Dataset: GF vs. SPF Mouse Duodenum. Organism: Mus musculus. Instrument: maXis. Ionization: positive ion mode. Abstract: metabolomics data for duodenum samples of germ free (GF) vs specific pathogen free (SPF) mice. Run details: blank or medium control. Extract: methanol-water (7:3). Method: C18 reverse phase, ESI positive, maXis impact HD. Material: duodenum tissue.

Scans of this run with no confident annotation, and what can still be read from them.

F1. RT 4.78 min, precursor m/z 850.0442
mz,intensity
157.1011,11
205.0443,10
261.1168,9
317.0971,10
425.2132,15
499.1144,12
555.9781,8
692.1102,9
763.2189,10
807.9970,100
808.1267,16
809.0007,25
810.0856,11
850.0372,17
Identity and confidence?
Mass differences fit C3H6 to 807.9970. Low-mass fragments fit 157.1011 C12H13+.

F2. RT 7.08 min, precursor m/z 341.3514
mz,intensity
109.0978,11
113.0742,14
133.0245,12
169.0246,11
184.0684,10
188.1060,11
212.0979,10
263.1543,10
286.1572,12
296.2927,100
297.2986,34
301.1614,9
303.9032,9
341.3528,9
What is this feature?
Mass differences fit C2H7N to 296.2927.

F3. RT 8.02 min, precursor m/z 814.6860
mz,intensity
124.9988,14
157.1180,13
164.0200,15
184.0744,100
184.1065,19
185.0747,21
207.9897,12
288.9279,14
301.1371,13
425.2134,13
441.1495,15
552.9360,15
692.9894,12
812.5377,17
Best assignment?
Ion formula probably C47H94N2O6P+. What was isolated is the M+1 isotope of that ion.

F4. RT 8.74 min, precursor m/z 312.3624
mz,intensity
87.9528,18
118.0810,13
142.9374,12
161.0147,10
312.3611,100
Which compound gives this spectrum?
Ion formula probably C21H46N+.

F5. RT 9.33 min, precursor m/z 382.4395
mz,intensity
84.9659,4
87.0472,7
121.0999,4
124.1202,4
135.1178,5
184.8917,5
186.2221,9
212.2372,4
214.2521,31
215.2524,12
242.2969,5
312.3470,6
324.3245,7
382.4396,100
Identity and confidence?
Ion formula probably C26H56N+.

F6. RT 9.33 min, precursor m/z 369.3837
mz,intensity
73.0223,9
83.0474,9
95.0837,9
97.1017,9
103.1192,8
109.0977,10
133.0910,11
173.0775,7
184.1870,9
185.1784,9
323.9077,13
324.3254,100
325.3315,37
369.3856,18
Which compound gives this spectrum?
Ion C23H49N2O+, likely [M+H]+ of C23H48N2O; structure open. Confidence 0.73.
Possible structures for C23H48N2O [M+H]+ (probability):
  Stearamidopropyl dimethylamine, CCCCCCCCCCCCCCCCCC(=O)NCCCN(C)C, p=0.46
  N-[3-(dimethylamino)propyl]-16-methylheptadecanamide, CC(C)CCCCCCCCCCCCCCC(=O)NCCCN(C)C, p=0.15
  N-[1-(dimethylamino)propan-2-yl]octadecanamide, CCCCCCCCCCCCCCCCCC(=O)NC(C)CN(C)C, p=0.04
  none of these, p=0.35
Assigned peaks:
  369.3856 = C23H49N2O+ (precursor)
  324.3254 = C21H42NO+ (loss of C2H7N)
  97.1017 = C7H13+

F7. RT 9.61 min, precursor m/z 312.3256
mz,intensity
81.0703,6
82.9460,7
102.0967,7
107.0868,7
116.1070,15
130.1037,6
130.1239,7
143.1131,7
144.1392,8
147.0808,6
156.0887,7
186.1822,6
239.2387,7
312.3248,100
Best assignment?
Ion formula probably C20H42NO+.

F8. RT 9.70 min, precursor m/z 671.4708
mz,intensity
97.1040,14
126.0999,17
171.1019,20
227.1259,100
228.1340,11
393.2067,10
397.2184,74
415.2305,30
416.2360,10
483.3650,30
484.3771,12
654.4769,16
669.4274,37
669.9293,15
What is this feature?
Low-mass fragments fit 171.1019 C9H15O3+.
